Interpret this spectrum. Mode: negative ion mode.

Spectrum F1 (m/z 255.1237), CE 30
m/z 104.920 / 45, 131.048 / 45, 211.098 / 41 "C11H15O4-", 211.133 / 53 "C12H19O3-", 255.124 / 100 "C13H19O5- precursor"
ID: Tentative composition C13H19O5-. Confidence 0.69. The spectrum may be mixed. RT 410 s.

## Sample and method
Organism: Caenorhabditis elegans
Mass spectrometer: Thermo Orbitrap ID-X Tribrid
Study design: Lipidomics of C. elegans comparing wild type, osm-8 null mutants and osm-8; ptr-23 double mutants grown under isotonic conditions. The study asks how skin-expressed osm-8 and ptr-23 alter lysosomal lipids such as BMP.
Sample: medium: NGM plates with OP50, 51 mM NaCl; time: day 1 adult; genotype: osm-8(dr170) mutant; method: negative mode lipidomics, C18; material: whole worms (day 1 adults)
Study: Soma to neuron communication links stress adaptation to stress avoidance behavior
